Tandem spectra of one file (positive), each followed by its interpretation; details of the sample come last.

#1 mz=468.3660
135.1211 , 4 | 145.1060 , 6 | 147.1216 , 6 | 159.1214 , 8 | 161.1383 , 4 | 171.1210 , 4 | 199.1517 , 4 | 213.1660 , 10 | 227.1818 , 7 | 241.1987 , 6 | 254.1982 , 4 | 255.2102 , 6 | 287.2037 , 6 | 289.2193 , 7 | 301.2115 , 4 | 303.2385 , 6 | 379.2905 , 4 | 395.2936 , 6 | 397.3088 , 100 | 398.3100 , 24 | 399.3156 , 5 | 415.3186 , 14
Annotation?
The ion is C27H50NO5+. Likely class: Steroids and steroid derivatives. A better scan would help confirm this. RT 343 s.
Fragment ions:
- 415.3186 C27H43O3+ loss of 2 H2O + NH3
- 397.3088 C27H41O2+ loss of H9NO3
- 255.2102 C19H27+

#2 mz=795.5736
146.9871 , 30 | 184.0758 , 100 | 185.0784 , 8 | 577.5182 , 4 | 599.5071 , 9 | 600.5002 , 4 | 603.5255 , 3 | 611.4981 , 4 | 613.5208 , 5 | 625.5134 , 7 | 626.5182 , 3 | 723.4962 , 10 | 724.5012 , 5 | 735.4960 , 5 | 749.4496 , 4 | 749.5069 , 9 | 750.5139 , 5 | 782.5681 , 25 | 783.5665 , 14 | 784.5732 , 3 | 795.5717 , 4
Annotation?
Tentative composition C45H81NO8P+. RT 525 s.

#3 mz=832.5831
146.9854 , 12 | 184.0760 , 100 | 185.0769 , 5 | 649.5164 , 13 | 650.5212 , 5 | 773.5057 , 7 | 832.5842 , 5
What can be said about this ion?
Tentative composition C46H84NNaO8P+. Likely class: Glycerophospholipids. RT 442 s.
Fragment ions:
- 832.5842 C46H84NNaO8P+ precursor
- 773.5057 C43H75NaO8P+ loss of C3H9N
- 184.0760 C12H10NO+
- 146.9854 C4H4O4P+

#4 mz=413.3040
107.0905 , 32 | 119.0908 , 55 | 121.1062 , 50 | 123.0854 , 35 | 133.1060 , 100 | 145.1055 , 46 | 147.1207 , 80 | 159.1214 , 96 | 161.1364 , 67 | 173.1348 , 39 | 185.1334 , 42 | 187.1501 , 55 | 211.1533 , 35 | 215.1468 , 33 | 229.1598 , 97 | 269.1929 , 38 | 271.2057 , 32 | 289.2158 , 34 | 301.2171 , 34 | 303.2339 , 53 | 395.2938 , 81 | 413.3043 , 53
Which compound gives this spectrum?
The ion is C27H41O3+. A better scan would help confirm this. Some main peaks are unassigned, so the spectrum may be mixed. RT 331 s.

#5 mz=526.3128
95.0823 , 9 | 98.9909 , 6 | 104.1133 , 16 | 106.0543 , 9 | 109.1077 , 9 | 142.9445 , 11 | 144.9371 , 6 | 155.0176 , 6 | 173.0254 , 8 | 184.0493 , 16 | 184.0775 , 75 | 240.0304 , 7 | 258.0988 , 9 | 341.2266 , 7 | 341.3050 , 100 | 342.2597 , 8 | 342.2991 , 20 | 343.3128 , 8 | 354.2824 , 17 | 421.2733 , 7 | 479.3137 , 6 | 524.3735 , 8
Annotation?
A weak lead: LPS 18:0, C24H48NO9P, [M+H]+. RT 390 s.
Fragment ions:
- 421.2733 C21H42O6P+ loss of C3H7NO3
- 342.2991 C20H40NO3+ loss of C4H9O6P
- 341.3050 C21H41O3+ loss of C3H8NO6P
- 258.0988 C11H16NO6+

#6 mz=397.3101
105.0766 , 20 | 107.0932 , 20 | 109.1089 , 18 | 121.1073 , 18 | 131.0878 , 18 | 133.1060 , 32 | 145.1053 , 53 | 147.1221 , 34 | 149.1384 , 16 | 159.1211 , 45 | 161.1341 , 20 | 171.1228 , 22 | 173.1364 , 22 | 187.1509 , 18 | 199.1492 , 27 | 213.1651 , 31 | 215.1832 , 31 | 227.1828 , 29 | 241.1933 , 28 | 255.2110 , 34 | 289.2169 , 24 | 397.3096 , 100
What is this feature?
Tentative composition C27H41O2+. Some main peaks are unassigned, so the spectrum may be mixed. RT 343 s.

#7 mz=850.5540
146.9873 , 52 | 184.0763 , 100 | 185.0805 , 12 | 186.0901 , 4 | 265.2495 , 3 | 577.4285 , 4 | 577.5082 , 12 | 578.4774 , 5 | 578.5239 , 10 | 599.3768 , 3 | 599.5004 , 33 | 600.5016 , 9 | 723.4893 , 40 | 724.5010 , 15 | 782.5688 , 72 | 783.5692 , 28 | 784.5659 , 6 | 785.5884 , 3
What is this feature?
A weak lead: PS 41:6, C47H80NO10P, [M+H]+. A better scan would help confirm this. RT 468 s.
Fragment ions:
- 599.5004 C39H67O4+
- 578.4774 C35H64NO5+
- 184.0763 C12H10NO+

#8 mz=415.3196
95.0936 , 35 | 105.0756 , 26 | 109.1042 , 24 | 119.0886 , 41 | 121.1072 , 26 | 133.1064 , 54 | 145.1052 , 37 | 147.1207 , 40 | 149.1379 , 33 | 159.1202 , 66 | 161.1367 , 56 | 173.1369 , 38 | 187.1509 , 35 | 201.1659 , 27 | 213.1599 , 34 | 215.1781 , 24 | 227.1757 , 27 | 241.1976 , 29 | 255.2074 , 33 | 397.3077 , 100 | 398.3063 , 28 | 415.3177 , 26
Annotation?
The ion is C27H43O3+. Some main peaks are unassigned, so the spectrum may be mixed. RT 341 s.

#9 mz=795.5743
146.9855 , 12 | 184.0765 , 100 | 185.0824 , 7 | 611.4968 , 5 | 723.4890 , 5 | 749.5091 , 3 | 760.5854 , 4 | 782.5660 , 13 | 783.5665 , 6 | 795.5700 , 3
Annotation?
Tentative composition C45H81NO8P+. RT 478 s.

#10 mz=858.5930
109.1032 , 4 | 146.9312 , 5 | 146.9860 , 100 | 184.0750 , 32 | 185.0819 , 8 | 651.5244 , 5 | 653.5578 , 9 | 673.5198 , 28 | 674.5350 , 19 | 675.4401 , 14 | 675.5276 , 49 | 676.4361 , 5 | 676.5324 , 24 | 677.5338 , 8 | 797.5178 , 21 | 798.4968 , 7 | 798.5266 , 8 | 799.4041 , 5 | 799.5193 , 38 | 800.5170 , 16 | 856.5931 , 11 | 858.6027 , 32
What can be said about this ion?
Tentative composition C48H86NNaO8P+. RT 482 s.
Fragment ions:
- 858.6027 C48H86NNaO8P+ precursor
- 800.5170 C44H76NNaO8P+ loss of C4H10
- 799.5193 C45H77NaO8P+ loss of C3H9N
- 185.0819 C9H13O4+
- 184.0750 C12H10NO+

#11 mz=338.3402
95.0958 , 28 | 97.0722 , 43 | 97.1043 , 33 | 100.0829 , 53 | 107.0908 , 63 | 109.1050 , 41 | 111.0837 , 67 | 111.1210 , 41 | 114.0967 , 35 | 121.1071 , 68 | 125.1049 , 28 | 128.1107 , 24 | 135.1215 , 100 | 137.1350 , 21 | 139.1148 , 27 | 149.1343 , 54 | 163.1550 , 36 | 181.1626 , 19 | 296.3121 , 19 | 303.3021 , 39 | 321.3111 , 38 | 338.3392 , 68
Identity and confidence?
Tentative composition C22H44NO+. Some main peaks are unassigned, so the spectrum may be mixed. RT 496 s.

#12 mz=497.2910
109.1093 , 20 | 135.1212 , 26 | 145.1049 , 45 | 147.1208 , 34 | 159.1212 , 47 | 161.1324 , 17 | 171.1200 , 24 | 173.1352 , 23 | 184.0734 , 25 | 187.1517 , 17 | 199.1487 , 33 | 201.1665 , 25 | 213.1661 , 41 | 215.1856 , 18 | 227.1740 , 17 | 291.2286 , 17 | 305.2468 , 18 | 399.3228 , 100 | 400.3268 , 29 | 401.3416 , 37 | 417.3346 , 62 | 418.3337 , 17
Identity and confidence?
The ion is C27H45O6S+. Likely class: Steroids and steroid derivatives. A better scan would help confirm this. RT 336 s.
Fragment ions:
- 417.3346 C27H45O3+ loss of SO3
- 401.3416 C27H45O2+ loss of O4S
- 399.3228 C27H43O2+ loss of H2O4S
- 305.2468 C20H33O2+ loss of C7H12O4S
- 291.2286 C19H31O2+
- 213.1661 C13H25S+
- 201.1665 C12H25S+
- 199.1487 C15H19+
- 187.1517 C11H23S+
- 173.1352 C10H21S+
- 171.1200 C10H19S+
- 161.1324 C12H17+
- 159.1212 C9H19S+
- 147.1208 C8H19S+
- 145.1049 C8H17S+

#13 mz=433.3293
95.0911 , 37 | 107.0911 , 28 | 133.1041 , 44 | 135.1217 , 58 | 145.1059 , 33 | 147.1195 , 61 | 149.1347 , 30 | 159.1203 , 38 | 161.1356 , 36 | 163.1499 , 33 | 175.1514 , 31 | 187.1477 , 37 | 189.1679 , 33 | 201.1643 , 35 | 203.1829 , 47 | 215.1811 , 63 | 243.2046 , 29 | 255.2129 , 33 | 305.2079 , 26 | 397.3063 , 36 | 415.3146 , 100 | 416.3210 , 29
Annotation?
The ion is C27H45O4+. Some main peaks are unassigned, so the spectrum may be mixed. RT 339 s.

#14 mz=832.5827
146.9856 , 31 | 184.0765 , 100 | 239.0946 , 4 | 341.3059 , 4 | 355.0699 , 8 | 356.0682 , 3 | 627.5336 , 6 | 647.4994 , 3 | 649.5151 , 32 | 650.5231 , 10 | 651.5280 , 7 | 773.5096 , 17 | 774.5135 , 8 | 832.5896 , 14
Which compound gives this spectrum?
Tentative composition C46H84NNaO8P+. Likely class: Glycerophospholipids. RT 539 s.
Fragment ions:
- 832.5896 C46H84NNaO8P+ precursor
- 773.5096 C43H75NaO8P+ loss of C3H9N
- 184.0765 C12H10NO+

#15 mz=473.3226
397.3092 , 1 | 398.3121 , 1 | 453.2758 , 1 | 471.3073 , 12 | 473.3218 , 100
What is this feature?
C27H46NaO5+; most likely C27H46O5 as [M+Na]+. No structure assigned. RT 343 s.

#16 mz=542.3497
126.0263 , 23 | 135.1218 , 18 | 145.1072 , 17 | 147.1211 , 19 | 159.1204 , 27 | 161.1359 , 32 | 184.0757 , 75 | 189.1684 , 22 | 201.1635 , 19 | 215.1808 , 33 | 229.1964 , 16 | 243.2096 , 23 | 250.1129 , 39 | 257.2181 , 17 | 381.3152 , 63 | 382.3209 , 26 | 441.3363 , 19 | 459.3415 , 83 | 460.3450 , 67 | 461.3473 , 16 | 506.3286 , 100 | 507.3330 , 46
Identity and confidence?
Mass differences fit 2 H2O to 506.3286. No formula scored well. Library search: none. RT 331 s.

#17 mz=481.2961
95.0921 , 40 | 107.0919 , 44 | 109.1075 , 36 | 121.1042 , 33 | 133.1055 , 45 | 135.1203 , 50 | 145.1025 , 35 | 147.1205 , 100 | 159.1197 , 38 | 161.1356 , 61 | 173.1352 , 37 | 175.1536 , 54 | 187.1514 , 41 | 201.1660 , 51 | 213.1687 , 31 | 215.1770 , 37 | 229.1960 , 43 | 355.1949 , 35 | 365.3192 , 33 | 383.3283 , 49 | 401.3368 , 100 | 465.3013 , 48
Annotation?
Tentative composition C27H45O5S+. RT 335 s.
Fragment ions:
- 401.3368 C27H45O2+ loss of SO3
- 383.3283 C27H43O+ loss of H2O4S
- 355.1949 C19H31O4S+ loss of C8H14O
- 215.1770 C16H23+
- 213.1687 C13H25S+
- 201.1660 C12H25S+
- 187.1514 C11H23S+
- 173.1352 C10H21S+
- 161.1356 C9H21S+
- 159.1197 C9H19S+
- 147.1205 C8H19S+
- 145.1025 C11H13+
- 133.1055 C7H17S+

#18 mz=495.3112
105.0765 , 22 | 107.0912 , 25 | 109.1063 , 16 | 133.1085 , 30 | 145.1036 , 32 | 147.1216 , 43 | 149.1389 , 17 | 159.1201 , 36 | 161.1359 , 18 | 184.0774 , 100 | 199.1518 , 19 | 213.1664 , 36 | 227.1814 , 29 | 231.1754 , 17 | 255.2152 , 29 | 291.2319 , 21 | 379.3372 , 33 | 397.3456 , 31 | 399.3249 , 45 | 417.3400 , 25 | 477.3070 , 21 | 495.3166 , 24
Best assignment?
Tentative composition C28H47O5S+. Likely class: Steroids and steroid derivatives. RT 349 s.
Fragment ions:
- 495.3166 C28H47O5S+ precursor
- 477.3070 C28H45O4S+ loss of H2O
- 397.3456 C28H45O+ loss of H2O4S
- 379.3372 C25H47S+ loss of C3O5
- 255.2152 C16H31S+
- 227.1814 C14H27S+
- 213.1664 C13H25S+
- 199.1518 C12H23S+
- 161.1359 C9H21S+
- 159.1201 C9H19S+
- 145.1036 C8H17S+

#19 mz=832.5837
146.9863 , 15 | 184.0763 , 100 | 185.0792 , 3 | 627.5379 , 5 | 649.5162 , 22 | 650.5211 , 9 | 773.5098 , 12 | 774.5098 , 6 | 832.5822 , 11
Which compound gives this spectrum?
Likely the lipid PC 40:7 (C48H82NO8P, [M+H]+). RT 508 s.
Fragment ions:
- 832.5822 C48H83NO8P+ precursor
- 774.5098 C44H73NO8P+ loss of C4H10
- 773.5098 C45H74O8P+ loss of C3H9N
- 627.5379 C41H71O4+
- 184.0763 C12H10NO+

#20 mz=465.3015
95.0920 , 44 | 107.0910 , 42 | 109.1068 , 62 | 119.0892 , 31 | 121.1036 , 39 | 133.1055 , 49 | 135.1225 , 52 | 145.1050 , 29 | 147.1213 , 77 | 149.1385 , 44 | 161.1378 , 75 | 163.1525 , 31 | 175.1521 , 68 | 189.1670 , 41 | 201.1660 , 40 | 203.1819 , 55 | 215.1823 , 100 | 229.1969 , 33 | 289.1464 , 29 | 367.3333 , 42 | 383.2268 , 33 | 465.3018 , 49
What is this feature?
Tentative composition C27H45O4S+. RT 362 s.
Fragment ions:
- 465.3018 C27H45O4S+ precursor
- 383.2268 C21H35O4S+ loss of C6H10
- 367.3333 C27H43+ loss of H2O4S
- 289.1464 C14H25O4S+ loss of C13H20
- 215.1823 C13H27S+
- 203.1819 C12H27S+
- 201.1660 C12H25S+
- 189.1670 C11H25S+
- 175.1521 C10H23S+
- 147.1213 C8H19S+
- 145.1050 C8H17S+
- 133.1055 C7H17S+
- 119.0892 C6H15S+

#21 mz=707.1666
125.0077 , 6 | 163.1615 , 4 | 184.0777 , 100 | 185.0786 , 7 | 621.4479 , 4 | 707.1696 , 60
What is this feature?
Reads as siloxane background ion. A better scan would help confirm this. RT 513 s.

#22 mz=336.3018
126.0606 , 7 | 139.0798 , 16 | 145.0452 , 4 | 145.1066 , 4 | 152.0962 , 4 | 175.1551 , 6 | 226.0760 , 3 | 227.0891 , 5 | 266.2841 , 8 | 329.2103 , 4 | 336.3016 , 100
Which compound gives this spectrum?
Tentative composition C20H38N3O+. A better scan would help confirm this. RT 370 s.

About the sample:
Source given for the study: animalia
MS platform: maXis
Preparation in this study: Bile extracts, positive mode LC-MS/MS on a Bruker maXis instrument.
Method: positive mode LC-MS/MS, maXis
Material: bile
Data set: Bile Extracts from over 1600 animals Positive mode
